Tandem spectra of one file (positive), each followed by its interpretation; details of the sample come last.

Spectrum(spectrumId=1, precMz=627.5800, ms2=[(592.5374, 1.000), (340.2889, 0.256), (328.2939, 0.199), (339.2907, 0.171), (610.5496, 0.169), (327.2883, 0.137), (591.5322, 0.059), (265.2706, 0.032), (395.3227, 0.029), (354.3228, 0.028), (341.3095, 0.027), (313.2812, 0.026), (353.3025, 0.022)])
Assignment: Ranked ion formulas (unconfirmed): C36H75N4O4+ (score 0.15, explains 85%). Neutral losses: NH3 to 610.5496. Retention time: 493 s.

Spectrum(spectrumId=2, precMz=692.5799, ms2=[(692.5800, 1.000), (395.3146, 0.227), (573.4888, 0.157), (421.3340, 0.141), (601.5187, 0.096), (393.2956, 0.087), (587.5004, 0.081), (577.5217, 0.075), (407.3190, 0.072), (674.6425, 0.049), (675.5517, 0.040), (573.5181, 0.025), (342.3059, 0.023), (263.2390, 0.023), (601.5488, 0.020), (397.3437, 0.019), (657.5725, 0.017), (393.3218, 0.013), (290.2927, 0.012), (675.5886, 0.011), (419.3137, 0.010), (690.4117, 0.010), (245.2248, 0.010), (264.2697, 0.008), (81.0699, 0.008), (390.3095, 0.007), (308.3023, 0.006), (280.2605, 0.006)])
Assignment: Tentative composition C42H78NO6+. This scan alone may not settle the call. Retention time: 503 s.

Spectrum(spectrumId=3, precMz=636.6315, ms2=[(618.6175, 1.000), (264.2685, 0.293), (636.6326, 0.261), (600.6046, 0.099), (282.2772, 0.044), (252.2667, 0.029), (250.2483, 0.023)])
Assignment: Tentatively the lipid Cer 41:1;O2 (C41H81NO3, [M+H]+). Retention time: 525 s.

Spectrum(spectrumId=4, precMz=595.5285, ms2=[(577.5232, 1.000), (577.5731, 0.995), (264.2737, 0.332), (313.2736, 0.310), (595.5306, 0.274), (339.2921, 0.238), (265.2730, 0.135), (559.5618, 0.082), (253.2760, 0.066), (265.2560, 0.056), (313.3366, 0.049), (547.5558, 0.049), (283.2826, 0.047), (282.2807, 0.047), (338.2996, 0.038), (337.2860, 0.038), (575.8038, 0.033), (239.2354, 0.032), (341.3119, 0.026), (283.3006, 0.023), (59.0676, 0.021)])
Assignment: Tentative composition C37H71O5+. Another ion of the same compound would help confirm this. Retention time: 482 s.

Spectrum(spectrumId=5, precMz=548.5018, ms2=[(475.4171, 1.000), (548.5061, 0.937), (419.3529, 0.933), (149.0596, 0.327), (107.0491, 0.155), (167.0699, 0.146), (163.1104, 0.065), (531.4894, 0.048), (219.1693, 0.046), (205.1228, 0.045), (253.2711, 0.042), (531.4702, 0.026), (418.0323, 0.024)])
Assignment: [M+NH4]+ of C35H62O3; probably Irganox 1076, CCCCCCCCCCCCCCCCCCOC(=O)CCc1cc(C(C)(C)C)c(O)c(C(C)(C)C)c1 or a near isomer. Class: Fatty Acyls. Retention time: 495 s.
Possible structures for C35H62O3 [M+NH4]+ (probability): Irganox 1076, CCCCCCCCCCCCCCCCCCOC(=O)CCc1cc(C(C)(C)C)c(O)c(C(C)(C)C)c1: 0.77 | octadecyl 3-(2,3-ditert-butyl-4-hydroxyphenyl)propanoate, CCCCCCCCCCCCCCCCCCOC(=O)CCc1ccc(O)c(C(C)(C)C)c1C(C)(C)C: 0.03 | something else: 0.20

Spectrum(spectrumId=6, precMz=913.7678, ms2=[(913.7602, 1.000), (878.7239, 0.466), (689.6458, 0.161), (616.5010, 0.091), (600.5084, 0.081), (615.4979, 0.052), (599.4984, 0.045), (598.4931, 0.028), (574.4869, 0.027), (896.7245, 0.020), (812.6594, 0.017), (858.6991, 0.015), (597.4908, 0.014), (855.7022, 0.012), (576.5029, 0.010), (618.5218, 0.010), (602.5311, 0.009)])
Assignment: Tentative composition C57H102NO7+. The selected precursor is its M+1 isotope peak. Retention time: 534 s.

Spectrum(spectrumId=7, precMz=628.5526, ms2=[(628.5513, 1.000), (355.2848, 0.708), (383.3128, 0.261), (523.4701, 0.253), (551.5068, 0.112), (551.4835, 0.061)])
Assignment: Ion C37H74NO6+, likely [M+NH4]+ of C37H70O6; structure open. Class: Glycerolipids. This scan alone may not settle the call. Retention time: 503 s.

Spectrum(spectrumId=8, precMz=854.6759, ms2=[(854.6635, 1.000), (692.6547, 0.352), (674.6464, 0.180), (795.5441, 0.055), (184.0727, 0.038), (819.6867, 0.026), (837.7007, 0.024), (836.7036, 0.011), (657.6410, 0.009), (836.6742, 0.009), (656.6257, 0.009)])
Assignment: Tentative composition C47H93NNaO10+. Another ion of the same compound would help confirm this. Retention time: 482 s.

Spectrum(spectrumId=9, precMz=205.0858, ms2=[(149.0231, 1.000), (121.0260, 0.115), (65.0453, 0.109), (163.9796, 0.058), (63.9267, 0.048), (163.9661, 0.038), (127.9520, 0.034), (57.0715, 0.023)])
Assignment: [M+H-H2O]+ of C12H14O4; probably Monobutyl phthalate, CCCCOC(=O)c1ccccc1C(=O)O or a near isomer. Class: Benzene and substituted derivatives. Retention time: 502 s.
Possible structures for C12H14O4 [M+H-H2O]+ (probability): Monobutyl phthalate, CCCCOC(=O)c1ccccc1C(=O)O: 0.38 | something else: 0.62

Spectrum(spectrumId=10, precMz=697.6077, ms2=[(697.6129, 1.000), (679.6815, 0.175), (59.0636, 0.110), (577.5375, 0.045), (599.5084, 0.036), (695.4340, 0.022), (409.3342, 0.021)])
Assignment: Reads as inorganic or metal-containing ion. Retention time: 530 s.

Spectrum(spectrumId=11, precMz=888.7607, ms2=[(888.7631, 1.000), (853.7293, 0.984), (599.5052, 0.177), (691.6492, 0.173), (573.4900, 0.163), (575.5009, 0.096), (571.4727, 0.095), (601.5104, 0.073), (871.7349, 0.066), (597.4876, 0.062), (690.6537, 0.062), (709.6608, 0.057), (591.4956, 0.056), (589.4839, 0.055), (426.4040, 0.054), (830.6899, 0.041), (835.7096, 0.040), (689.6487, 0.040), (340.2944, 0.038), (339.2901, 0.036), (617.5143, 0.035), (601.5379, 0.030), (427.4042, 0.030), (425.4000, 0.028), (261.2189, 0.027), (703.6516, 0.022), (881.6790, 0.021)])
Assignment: Ion C55H102NO7+, likely [M+NH4]+ of C55H98O7; structure open. Class: Glycerolipids. Retention time: 542 s.

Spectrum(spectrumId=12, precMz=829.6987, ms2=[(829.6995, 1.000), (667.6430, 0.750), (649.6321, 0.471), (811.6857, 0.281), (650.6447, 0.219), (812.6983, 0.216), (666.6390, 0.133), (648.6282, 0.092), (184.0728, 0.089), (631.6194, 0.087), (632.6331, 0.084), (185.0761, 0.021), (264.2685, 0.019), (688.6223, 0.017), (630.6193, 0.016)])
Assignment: Probably HexCer 42:1;O3, C48H93NO9, as [M+H]+. The selected precursor is its M+1 isotope peak. Retention time: 487 s.

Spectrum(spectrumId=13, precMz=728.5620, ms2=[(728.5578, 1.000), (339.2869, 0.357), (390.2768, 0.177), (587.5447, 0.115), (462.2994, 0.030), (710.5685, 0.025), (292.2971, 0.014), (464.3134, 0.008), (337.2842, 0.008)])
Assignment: Composition C41H79NO7P+; not identified further. Retention time: 526 s.

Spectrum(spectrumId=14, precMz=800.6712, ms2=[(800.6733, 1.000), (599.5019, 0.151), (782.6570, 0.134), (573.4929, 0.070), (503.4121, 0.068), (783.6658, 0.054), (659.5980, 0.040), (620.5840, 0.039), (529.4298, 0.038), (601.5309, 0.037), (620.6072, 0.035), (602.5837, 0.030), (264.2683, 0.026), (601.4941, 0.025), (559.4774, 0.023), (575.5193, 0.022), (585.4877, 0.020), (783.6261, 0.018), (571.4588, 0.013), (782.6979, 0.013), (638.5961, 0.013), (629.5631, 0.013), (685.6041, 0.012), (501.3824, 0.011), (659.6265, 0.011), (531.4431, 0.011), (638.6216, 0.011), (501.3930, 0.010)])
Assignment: Tentative composition C50H90NO6+. Retention time: 563 s.

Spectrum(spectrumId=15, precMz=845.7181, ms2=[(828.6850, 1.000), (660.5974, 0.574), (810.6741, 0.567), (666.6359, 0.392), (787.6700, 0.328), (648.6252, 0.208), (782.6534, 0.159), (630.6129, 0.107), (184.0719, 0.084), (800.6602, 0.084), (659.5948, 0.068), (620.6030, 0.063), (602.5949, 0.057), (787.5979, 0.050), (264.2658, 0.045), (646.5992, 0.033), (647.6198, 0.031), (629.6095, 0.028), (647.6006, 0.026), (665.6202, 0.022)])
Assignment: Composition C48H97N2O9+; not identified further. Retention time: 464 s.

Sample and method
Sample origin: Mus musculus
Time: 16 weeks of age
Strain: C57BL/6
Treatment: high-fat diet plus streptozotocin
Material: sciatic nerve
Title: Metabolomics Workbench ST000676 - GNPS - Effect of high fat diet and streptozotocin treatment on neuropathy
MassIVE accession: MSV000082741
